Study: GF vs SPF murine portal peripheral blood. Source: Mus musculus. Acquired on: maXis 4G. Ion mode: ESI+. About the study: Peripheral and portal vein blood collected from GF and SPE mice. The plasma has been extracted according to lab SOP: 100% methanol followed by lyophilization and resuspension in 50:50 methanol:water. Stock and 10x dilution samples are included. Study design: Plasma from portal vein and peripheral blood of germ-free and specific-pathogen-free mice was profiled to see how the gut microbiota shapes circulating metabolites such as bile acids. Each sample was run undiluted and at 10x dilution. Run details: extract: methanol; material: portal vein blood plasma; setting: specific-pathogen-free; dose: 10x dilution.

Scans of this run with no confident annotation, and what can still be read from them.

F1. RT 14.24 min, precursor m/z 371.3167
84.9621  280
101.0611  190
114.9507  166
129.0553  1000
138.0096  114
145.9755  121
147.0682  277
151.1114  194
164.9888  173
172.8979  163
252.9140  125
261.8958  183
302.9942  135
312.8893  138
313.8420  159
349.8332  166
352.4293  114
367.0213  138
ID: Tentative composition C22H43O4+. Some main peaks are unassigned, so the spectrum may be mixed.

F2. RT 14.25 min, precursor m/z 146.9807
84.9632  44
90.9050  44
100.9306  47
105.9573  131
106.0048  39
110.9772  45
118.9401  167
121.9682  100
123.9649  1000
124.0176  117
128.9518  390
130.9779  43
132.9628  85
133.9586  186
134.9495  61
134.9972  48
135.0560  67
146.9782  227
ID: Likely inorganic or metal-containing ion. (p = 0.80)

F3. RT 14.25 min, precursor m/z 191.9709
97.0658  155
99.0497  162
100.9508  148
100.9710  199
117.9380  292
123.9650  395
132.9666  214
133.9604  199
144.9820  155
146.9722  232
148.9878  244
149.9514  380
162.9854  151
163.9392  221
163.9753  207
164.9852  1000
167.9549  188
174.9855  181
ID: Likely inorganic or metal-containing ion. (p = 0.65)

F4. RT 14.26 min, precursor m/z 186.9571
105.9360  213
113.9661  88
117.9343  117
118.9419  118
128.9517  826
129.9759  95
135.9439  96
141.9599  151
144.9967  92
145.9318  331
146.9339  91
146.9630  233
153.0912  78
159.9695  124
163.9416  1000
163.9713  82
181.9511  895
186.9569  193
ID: Likely inorganic or metal-containing ion. (p = 0.80)

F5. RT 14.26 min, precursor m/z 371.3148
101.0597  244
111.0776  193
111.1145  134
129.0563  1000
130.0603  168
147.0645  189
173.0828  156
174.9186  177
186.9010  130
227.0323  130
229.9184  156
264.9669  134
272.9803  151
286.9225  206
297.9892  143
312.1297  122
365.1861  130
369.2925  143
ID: Tentative composition C22H43O4+. Some main peaks are unassigned, so the spectrum may be mixed.

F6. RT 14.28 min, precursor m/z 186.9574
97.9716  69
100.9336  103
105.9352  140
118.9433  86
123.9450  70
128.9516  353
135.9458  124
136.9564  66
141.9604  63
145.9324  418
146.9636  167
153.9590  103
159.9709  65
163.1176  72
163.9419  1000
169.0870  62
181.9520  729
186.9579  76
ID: Likely inorganic or metal-containing ion. (p = 0.80)

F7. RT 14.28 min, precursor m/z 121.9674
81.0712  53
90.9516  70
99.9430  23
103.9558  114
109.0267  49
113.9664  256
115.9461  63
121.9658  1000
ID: Likely inorganic or metal-containing ion. (p = 0.80)

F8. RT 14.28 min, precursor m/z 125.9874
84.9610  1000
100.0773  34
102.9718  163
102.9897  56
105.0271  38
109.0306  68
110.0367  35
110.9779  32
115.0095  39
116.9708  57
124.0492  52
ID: Probably not a sample metabolite as such: calcium adduct ion, CaC3H4NO2+. (p = 0.65)

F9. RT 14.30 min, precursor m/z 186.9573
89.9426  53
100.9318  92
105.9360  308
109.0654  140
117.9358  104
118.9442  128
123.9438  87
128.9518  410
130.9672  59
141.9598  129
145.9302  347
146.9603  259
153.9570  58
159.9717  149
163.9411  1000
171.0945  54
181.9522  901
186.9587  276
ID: Likely inorganic or metal-containing ion. (p = 0.80)

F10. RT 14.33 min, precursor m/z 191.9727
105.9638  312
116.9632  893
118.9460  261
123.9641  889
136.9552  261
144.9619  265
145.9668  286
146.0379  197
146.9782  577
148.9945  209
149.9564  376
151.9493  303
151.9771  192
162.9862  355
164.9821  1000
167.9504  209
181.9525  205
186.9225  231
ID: Likely inorganic or metal-containing ion. (p = 0.65)

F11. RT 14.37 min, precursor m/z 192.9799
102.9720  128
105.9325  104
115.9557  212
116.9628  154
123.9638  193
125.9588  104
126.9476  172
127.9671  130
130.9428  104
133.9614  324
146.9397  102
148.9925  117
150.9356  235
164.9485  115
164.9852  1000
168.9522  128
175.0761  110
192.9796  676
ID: Likely inorganic or metal-containing ion. (p = 0.65)

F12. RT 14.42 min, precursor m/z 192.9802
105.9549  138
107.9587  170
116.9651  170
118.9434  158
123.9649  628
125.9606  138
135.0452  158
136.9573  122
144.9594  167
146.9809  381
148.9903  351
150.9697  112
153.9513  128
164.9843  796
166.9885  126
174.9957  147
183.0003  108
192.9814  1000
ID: Likely inorganic or metal-containing ion. (p = 0.65)

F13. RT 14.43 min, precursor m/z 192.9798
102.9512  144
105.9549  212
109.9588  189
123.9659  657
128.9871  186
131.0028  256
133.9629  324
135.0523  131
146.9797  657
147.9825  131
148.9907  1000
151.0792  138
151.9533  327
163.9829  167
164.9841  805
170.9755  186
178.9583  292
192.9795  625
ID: Likely inorganic or metal-containing ion. (p = 0.65)

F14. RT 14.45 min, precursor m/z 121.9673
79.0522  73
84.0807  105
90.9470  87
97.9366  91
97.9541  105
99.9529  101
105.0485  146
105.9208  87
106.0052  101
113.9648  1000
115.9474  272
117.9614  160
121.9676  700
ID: Likely inorganic or metal-containing ion. (p = 0.65)

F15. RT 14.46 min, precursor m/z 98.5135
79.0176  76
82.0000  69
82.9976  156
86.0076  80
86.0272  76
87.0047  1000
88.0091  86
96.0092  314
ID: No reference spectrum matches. No formula scored well.
